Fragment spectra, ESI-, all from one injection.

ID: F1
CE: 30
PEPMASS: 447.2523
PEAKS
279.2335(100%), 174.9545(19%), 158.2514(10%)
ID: [M-H]- of C22H41O7P; a weak lead is CCCCCC=CCC=CCCCCCCCC(=O)OCC(O)COP(=O)(O)OC or something close to it. Class: Glycerophospholipids. This scan alone may not settle the call. (p = 0.51). Retention 659 s.
Assigned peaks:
279.2335 C18H31O2-
Ranked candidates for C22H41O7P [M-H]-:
CCCCCC=CCC=CCCCCCCCC(=O)OCC(O)COP(=O)(O)OC, p=51%
CCCCCC=CCC=CCCCCCCCC(=O)OC(CO)COP(=O)(O)OC (in silico), p=5%
not listed, p=44%

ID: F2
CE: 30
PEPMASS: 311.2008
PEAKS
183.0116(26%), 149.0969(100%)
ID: Ion C21H27O2-, likely [M-H]- of C21H28O2; structure open. Class: Benzene and substituted derivatives. (p = 0.78). Retention 660 s.
Assigned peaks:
149.0969 C10H13O-
Ranked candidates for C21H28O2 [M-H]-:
2-[(3,5-diethyl-2-hydroxyphenyl)methyl]-4,6-diethylphenol, CCc1cc(CC)c(O)c(Cc2cc(CC)cc(CC)c2O)c1, p=10%
Cc1cc(Cc2cc(C)c(C(C)C)cc2O)c(O)cc1C(C)C, p=7%
2-tert-butyl-6-[(3-tert-butyl-2-hydroxyphenyl)methyl]phenol, CC(C)(C)c1cccc(Cc2cccc(C(C)(C)C)c2O)c1O, p=6%
4-tert-butyl-2-[(5-tert-butyl-2-hydroxyphenyl)methyl]phenol, CC(C)(C)c1ccc(O)c(Cc2cc(C(C)(C)C)ccc2O)c1, p=6%
not listed, p=71%

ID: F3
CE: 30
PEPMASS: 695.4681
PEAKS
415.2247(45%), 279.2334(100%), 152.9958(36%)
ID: The ion is C39H68O8P-. Class: Glycerophospholipids. (p = 1.00). Retention 661 s.
Assigned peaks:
152.9958 C3H6O5P-
279.2334 C18H31O2-
415.2247 C21H36O6P-

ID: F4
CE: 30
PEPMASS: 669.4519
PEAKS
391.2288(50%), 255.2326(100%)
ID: Ion C37H66O8P-, likely [M-H]- of C37H67O8P; structure open. Class: Glycerophospholipids. (p = 0.83). Retention 662 s.
Assigned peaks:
255.2326 C16H31O2-

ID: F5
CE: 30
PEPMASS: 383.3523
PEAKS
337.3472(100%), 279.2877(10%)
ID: The ion is C24H47O3-. Class: Fatty Acyls. This scan alone may not settle the call. (p = 0.98). Retention 662 s.
Assigned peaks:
337.3472 C23H45O- (CH2O2 lost)

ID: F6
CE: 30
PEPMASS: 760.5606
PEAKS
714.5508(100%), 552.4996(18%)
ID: The ion is C41H78NO11-. (p = 0.98). Retention 663 s.
Assigned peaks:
552.4996 C34H66NO4-
714.5508 C40H76NO9- (CH2O2 lost)

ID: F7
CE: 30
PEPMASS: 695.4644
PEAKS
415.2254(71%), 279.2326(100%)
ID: The ion is C39H68O8P-. Class: Glycerophospholipids. (p = 0.99). Retention 663 s.
Assigned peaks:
279.2326 C18H31O2-
415.2254 C21H36O6P-

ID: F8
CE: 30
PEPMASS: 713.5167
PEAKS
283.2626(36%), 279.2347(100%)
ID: Best ion formula, uncertain: C40H74O8P-. This scan alone may not settle the call. Retention 665 s.

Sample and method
Species: Ipomoea batatas
Instrument: Shimadzu LCMS-9030
Study design: Leaf metabolite profiles of four sweet potato cultivars grown in a randomized block trial in South Africa were compared by untargeted LC-MS. The aim was to find biochemical differences between cultivars.
This injection: extract: 80% methanol; material: leaves; strain: Jane; method: reversed-phase C18, negative mode, Shimadzu LCMS-9030 qTOF; chromatography: Reversed phase; Shim pack Velox C18 (100 x 2.1 mm, 2.7 um)
Data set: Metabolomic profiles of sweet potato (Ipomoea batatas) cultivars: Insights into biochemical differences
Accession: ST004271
